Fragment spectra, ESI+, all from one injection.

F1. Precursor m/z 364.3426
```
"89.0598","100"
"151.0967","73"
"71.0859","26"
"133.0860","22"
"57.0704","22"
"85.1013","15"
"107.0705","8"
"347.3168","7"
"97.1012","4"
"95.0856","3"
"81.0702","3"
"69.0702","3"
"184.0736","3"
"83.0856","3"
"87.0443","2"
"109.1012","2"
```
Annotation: [M+NH4]+ of C20H42O4; a weak lead is 2-[2-(2-tetradecoxyethoxy)ethoxy]ethanol, CCCCCCCCCCCCCCOCCOCCOCCO or something close to it. Retention 344 s.
Peak formulas, by exact mass: 57.0704 C4H9+; 71.0859 C5H11+; 85.1013 C6H13+; 97.1012 C7H13+; 107.0705 C4H11O3+; 151.0967 C6H15O4+; 347.3168 C20H43O4+ (loss of NH3)
Possible structures for C20H42O4 [M+NH4]+ (probability): 2-[2-(2-tetradecoxyethoxy)ethoxy]ethanol, CCCCCCCCCCCCCCOCCOCCOCCO 0.59; none of these 0.41

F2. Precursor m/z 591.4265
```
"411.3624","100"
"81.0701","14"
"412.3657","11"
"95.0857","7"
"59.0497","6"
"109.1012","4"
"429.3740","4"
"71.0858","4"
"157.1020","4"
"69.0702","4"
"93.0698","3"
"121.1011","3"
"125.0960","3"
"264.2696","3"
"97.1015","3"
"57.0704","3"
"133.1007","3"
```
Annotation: [M+H]+ of C35H58O7; a weak lead is CCC(CCC(C)C1CCC2C3C(=O)C=C4CC(OC5OC(CO)C(O)C(O)C5O)CCC4(C)C3CCC12C)C(C)C or something close to it. Retention 344 s.
Peak formulas, by exact mass: 59.0497 C3H7O+; 71.0858 C5H11+; 81.0701 C6H9+; 95.0857 C7H11+; 109.1012 C8H13+; 411.3624 C29H47O+; 429.3740 C29H49O2+
Possible structures for C35H58O7 [M+H]+ (probability): CCC(CCC(C)C1CCC2C3C(=O)C=C4CC(OC5OC(CO)C(O)C(O)C5O)CCC4(C)C3CCC12C)C(C)C 0.66; none of these 0.34

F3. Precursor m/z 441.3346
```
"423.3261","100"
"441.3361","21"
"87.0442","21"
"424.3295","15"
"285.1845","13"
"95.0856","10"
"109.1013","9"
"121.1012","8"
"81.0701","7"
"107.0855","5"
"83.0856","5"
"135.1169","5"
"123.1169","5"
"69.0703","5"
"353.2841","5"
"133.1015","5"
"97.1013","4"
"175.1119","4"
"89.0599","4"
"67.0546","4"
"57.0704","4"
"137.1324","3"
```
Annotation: C29H45O3+; most likely C29H44O3 as [M+H]+. No structure assigned. Retention 344 s.
Peak formulas, by exact mass: 69.0703 C5H9+; 81.0701 C6H9+; 83.0856 C6H11+; 87.0442 C4H7O2+; 95.0856 C7H11+; 97.1013 C7H13+; 107.0855 C8H11+; 109.1013 C8H13+; 123.1169 C9H15+; 133.1015 C10H13+; 135.1169 C10H15+; 175.1119 C12H15O+; 285.1845 C19H25O2+; 353.2841 C25H37O+ (loss of C4H8O2); 423.3261 C29H43O2+ (loss of H2O); 441.3361 C29H45O3+ precursor

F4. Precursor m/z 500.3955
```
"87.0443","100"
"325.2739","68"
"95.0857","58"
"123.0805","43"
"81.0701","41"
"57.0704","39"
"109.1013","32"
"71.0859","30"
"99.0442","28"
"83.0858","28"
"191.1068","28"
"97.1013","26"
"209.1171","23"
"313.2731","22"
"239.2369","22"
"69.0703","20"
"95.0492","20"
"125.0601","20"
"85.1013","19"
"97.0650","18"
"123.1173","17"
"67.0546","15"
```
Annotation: Ion formula probably C28H54NO6+. Retention 346 s.
Peak formulas, by exact mass: 57.0704 C4H9+; 67.0546 C5H7+; 69.0703 C5H9+; 71.0859 C5H11+; 81.0701 C6H9+; 83.0858 C6H11+; 85.1013 C6H13+; 87.0443 C4H7O2+; 95.0492 C6H7O+; 95.0857 C7H11+; 97.0650 C6H9O+; 97.1013 C7H13+; 99.0442 C5H7O2+; 109.1013 C8H13+; 123.1173 C9H15+; 125.0601 C7H9O2+; 191.1068 C12H15O2+; 209.1171 C12H17O3+; 239.2369 C16H31O+; 313.2731 C19H37O3+; 325.2739 C20H37O3+

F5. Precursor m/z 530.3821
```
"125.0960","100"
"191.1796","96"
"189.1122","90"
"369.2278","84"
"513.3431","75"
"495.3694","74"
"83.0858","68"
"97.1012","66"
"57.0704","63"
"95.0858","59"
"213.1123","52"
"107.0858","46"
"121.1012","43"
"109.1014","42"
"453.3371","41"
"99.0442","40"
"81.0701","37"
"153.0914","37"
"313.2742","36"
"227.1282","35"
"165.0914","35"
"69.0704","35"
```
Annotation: Composition C32H52NO5+; not identified further. This scan alone may not settle the call. Retention 346 s.
Peak formulas, by exact mass: 57.0704 C4H9+; 69.0704 C5H9+; 81.0701 C6H9+; 83.0858 C6H11+; 95.0858 C7H11+; 97.1012 C7H13+; 99.0442 C5H7O2+; 107.0858 C8H11+; 109.1014 C8H13+; 153.0914 C9H13O2+; 165.0914 C10H13O2+; 189.1122 C9H17O4+; 191.1796 C14H23+; 213.1123 C11H17O4+; 227.1282 C12H19O4+; 313.2742 C19H37O3+; 453.3371 C30H45O3+ (loss of C2H7NO2); 495.3694 C32H49NO3+•

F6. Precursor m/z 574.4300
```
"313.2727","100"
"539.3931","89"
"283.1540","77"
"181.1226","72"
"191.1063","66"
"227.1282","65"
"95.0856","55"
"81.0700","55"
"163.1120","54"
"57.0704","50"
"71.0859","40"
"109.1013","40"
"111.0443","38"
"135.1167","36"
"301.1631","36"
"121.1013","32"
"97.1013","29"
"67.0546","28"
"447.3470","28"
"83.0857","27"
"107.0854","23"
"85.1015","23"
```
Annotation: Ion formula probably C31H60NO8+. Retention 347 s.
Peak formulas, by exact mass: 57.0704 C4H9+; 67.0546 C5H7+; 71.0859 C5H11+; 81.0700 C6H9+; 83.0857 C6H11+; 85.1015 C6H13+; 95.0856 C7H11+; 97.1013 C7H13+; 107.0854 C8H11+; 109.1013 C8H13+; 111.0443 C6H7O2+; 135.1167 C10H15+; 163.1120 C11H15O+; 181.1226 C11H17O2+; 191.1063 C12H15O2+; 227.1282 C12H19O4+; 283.1540 C15H23O5+; 313.2727 C19H37O3+; 447.3470 C28H47O4+; 539.3931 C31H55O7+ (loss of H2O + NH3)

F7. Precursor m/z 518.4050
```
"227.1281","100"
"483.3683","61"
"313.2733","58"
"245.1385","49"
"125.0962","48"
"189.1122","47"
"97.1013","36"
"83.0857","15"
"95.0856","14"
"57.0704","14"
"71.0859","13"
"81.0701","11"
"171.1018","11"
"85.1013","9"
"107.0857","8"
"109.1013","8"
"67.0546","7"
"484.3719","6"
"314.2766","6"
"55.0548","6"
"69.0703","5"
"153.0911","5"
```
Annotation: Ion formula probably C28H56NO7+. Retention 347 s.
Peak formulas, by exact mass: 55.0548 C4H7+; 57.0704 C4H9+; 67.0546 C5H7+; 69.0703 C5H9+; 71.0859 C5H11+; 81.0701 C6H9+; 83.0857 C6H11+; 85.1013 C6H13+; 95.0856 C7H11+; 97.1013 C7H13+; 107.0857 C8H11+; 109.1013 C8H13+; 153.0911 C9H13O2+; 171.1018 C9H15O3+; 189.1122 C9H17O4+; 227.1281 C12H19O4+; 245.1385 C12H21O5+; 313.2733 C19H37O3+; 483.3683 C28H51O6+ (loss of H2O + NH3)

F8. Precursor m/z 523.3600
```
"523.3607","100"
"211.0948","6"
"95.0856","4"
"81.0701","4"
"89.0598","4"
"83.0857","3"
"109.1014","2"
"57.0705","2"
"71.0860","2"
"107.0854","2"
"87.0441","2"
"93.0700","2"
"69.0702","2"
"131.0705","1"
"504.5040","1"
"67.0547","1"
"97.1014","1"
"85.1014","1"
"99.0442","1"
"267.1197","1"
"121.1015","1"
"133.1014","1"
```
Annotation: Ion formula probably C28H52NaO7+. Retention 348 s.
Peak formulas, by exact mass: 57.0705 C4H9+; 67.0547 C5H7+; 69.0702 C5H9+; 71.0860 C5H11+; 81.0701 C6H9+; 83.0857 C6H11+; 85.1014 C6H13+; 87.0441 C4H7O2+; 93.0700 C7H9+; 95.0856 C7H11+; 97.1014 C7H13+; 99.0442 C5H7O2+; 107.0854 C8H11+; 109.1014 C8H13+; 131.0705 C6H11O3+; 133.1014 C10H13+; 211.0948 C9H16NaO4+; 267.1197 C12H20NaO5+; 523.3607 C28H52NaO7+ precursor

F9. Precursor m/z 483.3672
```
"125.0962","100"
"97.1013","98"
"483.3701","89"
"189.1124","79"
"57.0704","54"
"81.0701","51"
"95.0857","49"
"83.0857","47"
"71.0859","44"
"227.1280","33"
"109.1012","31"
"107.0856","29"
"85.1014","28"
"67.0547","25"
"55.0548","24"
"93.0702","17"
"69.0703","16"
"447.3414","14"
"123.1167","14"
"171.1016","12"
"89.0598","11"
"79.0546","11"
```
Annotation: Ion formula probably C28H51O6+. May be an in-source fragment. Retention 348 s.
Peak formulas, by exact mass: 55.0548 C4H7+; 57.0704 C4H9+; 67.0547 C5H7+; 69.0703 C5H9+; 71.0859 C5H11+; 79.0546 C6H7+; 81.0701 C6H9+; 83.0857 C6H11+; 85.1014 C6H13+; 93.0702 C7H9+; 95.0857 C7H11+; 97.1013 C7H13+; 107.0856 C8H11+; 109.1012 C8H13+; 123.1167 C9H15+; 171.1016 C9H15O3+; 189.1124 C9H17O4+; 227.1280 C12H19O4+; 483.3701 C28H51O6+ precursor

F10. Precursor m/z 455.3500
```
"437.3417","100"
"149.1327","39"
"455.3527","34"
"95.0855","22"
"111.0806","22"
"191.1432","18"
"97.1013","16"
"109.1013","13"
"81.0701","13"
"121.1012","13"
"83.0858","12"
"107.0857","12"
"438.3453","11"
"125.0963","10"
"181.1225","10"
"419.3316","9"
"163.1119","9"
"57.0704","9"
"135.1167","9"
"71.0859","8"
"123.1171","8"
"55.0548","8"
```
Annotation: C30H47O3+; most likely C30H46O3 as [M+H]+. No structure assigned. Retention 349 s.
Peak formulas, by exact mass: 55.0548 C4H7+; 57.0704 C4H9+; 71.0859 C5H11+; 81.0701 C6H9+; 83.0858 C6H11+; 95.0855 C7H11+; 97.1013 C7H13+; 107.0857 C8H11+; 109.1013 C8H13+; 111.0806 C7H11O+; 123.1171 C9H15+; 135.1167 C10H15+; 149.1327 C11H17+; 163.1119 C11H15O+; 181.1225 C11H17O2+; 191.1432 C13H19O+; 419.3316 C30H43O+ (loss of 2 H2O); 437.3417 C30H45O2+ (loss of H2O); 455.3527 C30H47O3+ precursor

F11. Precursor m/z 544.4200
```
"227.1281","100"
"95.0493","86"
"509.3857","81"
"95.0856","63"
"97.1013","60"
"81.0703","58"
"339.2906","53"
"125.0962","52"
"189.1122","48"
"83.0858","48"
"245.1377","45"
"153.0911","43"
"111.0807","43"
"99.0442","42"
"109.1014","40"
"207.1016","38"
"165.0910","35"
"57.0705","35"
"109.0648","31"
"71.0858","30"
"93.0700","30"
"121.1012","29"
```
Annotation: Ion formula probably C30H58NO7+. Retention 349 s.
Peak formulas, by exact mass: 57.0705 C4H9+; 71.0858 C5H11+; 81.0703 C6H9+; 83.0858 C6H11+; 93.0700 C7H9+; 95.0493 C6H7O+; 95.0856 C7H11+; 97.1013 C7H13+; 99.0442 C5H7O2+; 109.0648 C7H9O+; 109.1014 C8H13+; 111.0807 C7H11O+; 153.0911 C9H13O2+; 165.0910 C10H13O2+; 189.1122 C9H17O4+; 207.1016 C12H15O3+; 227.1281 C12H19O4+; 245.1377 C12H21O5+; 339.2906 C21H39O3+; 509.3857 C30H53O6+ (loss of H2O + NH3)

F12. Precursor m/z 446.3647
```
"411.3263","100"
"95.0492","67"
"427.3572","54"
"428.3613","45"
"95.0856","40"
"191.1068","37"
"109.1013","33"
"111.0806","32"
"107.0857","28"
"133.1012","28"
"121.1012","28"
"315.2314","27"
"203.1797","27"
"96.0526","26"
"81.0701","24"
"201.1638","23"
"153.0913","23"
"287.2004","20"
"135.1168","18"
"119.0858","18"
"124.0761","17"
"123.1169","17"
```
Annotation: Small ions: 135.1168 C10H15+, 133.1012 C10H13+, 124.0761 C7H10NO+, 123.1169 C9H15+, 119.0858 C9H11+, 111.0806 C7H11O+, 109.1013 C8H13+, 107.0857 C8H11+, 95.0856 C7H11+, 95.0492 C6H7O+, 81.0701 C6H9+. No confident formula. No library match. Retention 349 s.

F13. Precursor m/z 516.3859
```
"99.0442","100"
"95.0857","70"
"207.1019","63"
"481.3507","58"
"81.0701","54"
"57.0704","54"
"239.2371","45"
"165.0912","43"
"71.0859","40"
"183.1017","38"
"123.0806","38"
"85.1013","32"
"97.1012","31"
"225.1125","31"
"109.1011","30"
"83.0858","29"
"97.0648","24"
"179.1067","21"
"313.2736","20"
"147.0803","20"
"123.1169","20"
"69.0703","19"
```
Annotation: C28H54NO7+; most likely C28H50O7 as [M+NH4]+. No structure assigned. Retention 349 s.
Peak formulas, by exact mass: 57.0704 C4H9+; 69.0703 C5H9+; 71.0859 C5H11+; 81.0701 C6H9+; 83.0858 C6H11+; 85.1013 C6H13+; 95.0857 C7H11+; 97.0648 C6H9O+; 97.1012 C7H13+; 99.0442 C5H7O2+; 109.1011 C8H13+; 123.1169 C9H15+; 147.0803 C10H11O+; 165.0912 C10H13O2+; 179.1067 C11H15O2+; 183.1017 C10H15O3+; 207.1019 C12H15O3+; 225.1125 C12H17O4+; 239.2371 C16H31O+; 313.2736 C19H37O3+; 481.3507 C28H49O6+ (loss of H2O + NH3)

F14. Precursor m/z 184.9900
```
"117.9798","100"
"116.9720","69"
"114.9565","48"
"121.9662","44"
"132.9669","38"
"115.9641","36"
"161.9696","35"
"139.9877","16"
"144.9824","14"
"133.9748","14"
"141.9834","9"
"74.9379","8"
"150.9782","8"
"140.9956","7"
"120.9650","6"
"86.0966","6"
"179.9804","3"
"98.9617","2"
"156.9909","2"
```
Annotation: Likely inorganic or metal-containing ion. Retention 350 s.

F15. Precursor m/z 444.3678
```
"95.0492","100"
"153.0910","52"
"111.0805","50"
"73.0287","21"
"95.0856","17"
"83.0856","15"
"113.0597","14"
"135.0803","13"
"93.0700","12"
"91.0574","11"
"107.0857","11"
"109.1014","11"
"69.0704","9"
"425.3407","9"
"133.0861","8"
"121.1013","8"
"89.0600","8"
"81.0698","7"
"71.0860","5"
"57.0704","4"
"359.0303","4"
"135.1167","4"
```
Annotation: Ion formula probably C25H50NO5+. Retention 351 s.
Peak formulas, by exact mass: 57.0704 C4H9+; 69.0704 C5H9+; 71.0860 C5H11+; 73.0287 C3H5O2+; 81.0698 C6H9+; 83.0856 C6H11+; 93.0700 C7H9+; 95.0492 C6H7O+; 95.0856 C7H11+; 107.0857 C8H11+; 109.1014 C8H13+; 111.0805 C7H11O+; 113.0597 C6H9O2+; 135.0803 C9H11O+; 135.1167 C10H15+; 153.0910 C9H13O2+

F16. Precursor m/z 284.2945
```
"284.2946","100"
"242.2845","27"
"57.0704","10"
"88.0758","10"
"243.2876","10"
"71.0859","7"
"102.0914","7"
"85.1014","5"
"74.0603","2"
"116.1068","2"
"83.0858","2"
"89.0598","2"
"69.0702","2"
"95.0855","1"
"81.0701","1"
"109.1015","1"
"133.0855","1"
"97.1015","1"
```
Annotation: [M+H]+ of C18H37NO; a weak lead is N-hexadecylacetamide, CCCCCCCCCCCCCCCCNC(C)=O or something close to it. Retention 353 s.
Peak formulas, by exact mass: 57.0704 C4H9+; 69.0702 C5H9+; 71.0859 C5H11+; 74.0603 C3H8NO+; 83.0858 C6H11+; 85.1014 C6H13+; 88.0758 C4H10NO+; 95.0855 C7H11+; 102.0914 C5H12NO+; 116.1068 C6H14NO+; 242.2845 C16H36N+ (loss of C2H2O); 284.2946 C18H38NO+ precursor
Possible structures for C18H37NO [M+H]+ (probability): N-hexadecylacetamide, CCCCCCCCCCCCCCCCNC(C)=O 0.61; none of these 0.39

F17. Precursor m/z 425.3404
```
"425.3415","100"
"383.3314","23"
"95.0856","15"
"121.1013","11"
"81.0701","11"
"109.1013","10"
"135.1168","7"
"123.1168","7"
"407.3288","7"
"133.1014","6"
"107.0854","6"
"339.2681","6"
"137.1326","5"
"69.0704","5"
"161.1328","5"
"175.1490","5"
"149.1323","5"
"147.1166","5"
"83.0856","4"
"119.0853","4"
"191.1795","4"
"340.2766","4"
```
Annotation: Composition C29H45O2+; not identified further. Class: Steroids and steroid derivatives. This scan alone may not settle the call. Retention 353 s.
Peak formulas, by exact mass: 69.0704 C5H9+; 81.0701 C6H9+; 83.0856 C6H11+; 95.0856 C7H11+; 107.0854 C8H11+; 109.1013 C8H13+; 119.0853 C9H11+; 123.1168 C9H15+; 133.1014 C10H13+; 135.1168 C10H15+; 137.1326 C10H17+; 147.1166 C11H15+; 149.1323 C11H17+; 161.1328 C12H17+; 175.1490 C13H19+; 191.1795 C14H23+; 339.2681 C24H35O+ (loss of C5H10O); 340.2766 C24H36O+•; 383.3314 C27H43O+ (loss of C2H2O); 425.3415 C29H45O2+ precursor

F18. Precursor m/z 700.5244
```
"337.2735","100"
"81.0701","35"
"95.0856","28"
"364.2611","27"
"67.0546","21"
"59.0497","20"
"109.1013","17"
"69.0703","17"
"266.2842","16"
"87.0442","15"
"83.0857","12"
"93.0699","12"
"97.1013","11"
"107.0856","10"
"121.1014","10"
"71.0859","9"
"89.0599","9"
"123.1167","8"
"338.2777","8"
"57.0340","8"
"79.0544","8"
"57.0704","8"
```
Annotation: Ion formula probably C39H75NO7P+. This scan alone may not settle the call. Retention 353 s.
Peak formulas, by exact mass: 57.0340 C3H5O+; 57.0704 C4H9+; 59.0497 C3H7O+; 67.0546 C5H7+; 69.0703 C5H9+; 71.0859 C5H11+; 79.0544 C6H7+; 81.0701 C6H9+; 83.0857 C6H11+; 87.0442 C4H7O2+; 93.0699 C7H9+; 95.0856 C7H11+; 97.1013 C7H13+; 107.0856 C8H11+; 109.1013 C8H13+; 123.1167 C9H15+; 266.2842 C18H36N+; 337.2735 C21H37O3+; 364.2611 C18H39NO4P+

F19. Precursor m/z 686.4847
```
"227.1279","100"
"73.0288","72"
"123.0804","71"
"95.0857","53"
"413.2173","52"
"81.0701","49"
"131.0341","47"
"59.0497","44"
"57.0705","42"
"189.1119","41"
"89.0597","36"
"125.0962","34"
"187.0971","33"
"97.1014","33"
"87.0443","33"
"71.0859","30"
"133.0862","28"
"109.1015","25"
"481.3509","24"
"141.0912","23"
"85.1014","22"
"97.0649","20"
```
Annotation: C37H68NO10+; most likely C37H64O10 as [M+NH4]+. No structure assigned. Retention 353 s.
Peak formulas, by exact mass: 57.0705 C4H9+; 59.0497 C3H7O+; 71.0859 C5H11+; 73.0288 C3H5O2+; 81.0701 C6H9+; 85.1014 C6H13+; 87.0443 C4H7O2+; 95.0857 C7H11+; 97.0649 C6H9O+; 97.1014 C7H13+; 109.1015 C8H13+; 131.0341 C5H7O4+; 141.0912 C8H13O2+; 187.0971 C9H15O4+; 189.1119 C9H17O4+; 227.1279 C12H19O4+; 413.2173 C21H33O8+; 481.3509 C28H49O6+

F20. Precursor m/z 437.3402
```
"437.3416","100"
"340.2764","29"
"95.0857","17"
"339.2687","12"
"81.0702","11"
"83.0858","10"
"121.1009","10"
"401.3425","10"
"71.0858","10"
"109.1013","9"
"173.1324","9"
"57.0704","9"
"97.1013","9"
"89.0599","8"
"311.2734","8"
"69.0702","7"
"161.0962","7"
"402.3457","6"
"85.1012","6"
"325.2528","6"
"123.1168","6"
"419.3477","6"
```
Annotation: Ion formula probably C30H45O2+. Retention 354 s.
Peak formulas, by exact mass: 57.0704 C4H9+; 69.0702 C5H9+; 71.0858 C5H11+; 81.0702 C6H9+; 83.0858 C6H11+; 85.1012 C6H13+; 95.0857 C7H11+; 97.1013 C7H13+; 109.1013 C8H13+; 123.1168 C9H15+; 161.0962 C11H13O+; 173.1324 C13H17+; 311.2734 C23H35+; 325.2528 C23H33O+; 339.2687 C24H35O+ (loss of C6H10O); 340.2764 C24H36O+•; 437.3416 C30H45O2+ precursor

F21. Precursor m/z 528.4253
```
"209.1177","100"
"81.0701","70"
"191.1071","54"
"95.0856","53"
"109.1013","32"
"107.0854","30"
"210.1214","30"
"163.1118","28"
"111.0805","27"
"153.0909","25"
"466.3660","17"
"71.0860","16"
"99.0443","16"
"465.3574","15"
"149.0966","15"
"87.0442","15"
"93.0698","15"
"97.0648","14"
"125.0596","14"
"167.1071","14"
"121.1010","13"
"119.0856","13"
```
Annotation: Ion formula probably C30H58NO6+. Retention 354 s.
Peak formulas, by exact mass: 71.0860 C5H11+; 81.0701 C6H9+; 87.0442 C4H7O2+; 93.0698 C7H9+; 95.0856 C7H11+; 97.0648 C6H9O+; 99.0443 C5H7O2+; 107.0854 C8H11+; 109.1013 C8H13+; 111.0805 C7H11O+; 119.0856 C9H11+; 125.0596 C7H9O2+; 149.0966 C10H13O+; 153.0909 C9H13O2+; 163.1118 C11H15O+; 167.1071 C10H15O2+; 191.1071 C12H15O2+; 209.1177 C12H17O3+; 465.3574 C28H49O5+ (loss of C2H9NO); 466.3660 C28H50O5+•

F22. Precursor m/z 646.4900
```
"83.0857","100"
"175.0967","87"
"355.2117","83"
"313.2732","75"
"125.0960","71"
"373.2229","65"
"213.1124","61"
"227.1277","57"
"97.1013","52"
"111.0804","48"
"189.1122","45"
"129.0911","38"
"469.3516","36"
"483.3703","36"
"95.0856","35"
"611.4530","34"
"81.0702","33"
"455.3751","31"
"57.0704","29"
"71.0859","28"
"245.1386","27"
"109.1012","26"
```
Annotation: Ion formula probably C35H68NO9+. Retention 355 s.
Peak formulas, by exact mass: 57.0704 C4H9+; 71.0859 C5H11+; 81.0702 C6H9+; 83.0857 C6H11+; 95.0856 C7H11+; 97.1013 C7H13+; 109.1012 C8H13+; 111.0804 C7H11O+; 129.0911 C7H13O2+; 175.0967 C8H15O4+; 189.1122 C9H17O4+; 213.1124 C11H17O4+; 227.1277 C12H19O4+; 245.1386 C12H21O5+; 313.2732 C19H37O3+; 355.2117 C19H31O6+; 373.2229 C19H33O7+; 455.3751 C27H51O5+; 469.3516 C27H49O6+; 483.3703 C28H51O6+; 611.4530 C35H63O8+ (loss of H2O + NH3)

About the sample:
Organism: Homo sapiens
Instrument: Q Exactive
Study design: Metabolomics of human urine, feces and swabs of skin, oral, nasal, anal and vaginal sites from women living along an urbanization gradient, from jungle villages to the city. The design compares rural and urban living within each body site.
Extract: ethanol-water (9:1)
Method: C18 positive ESI, Q Exactive
Material: vagina
Clinical group: healthy
Data set: Amerindians UrbanizationGradient
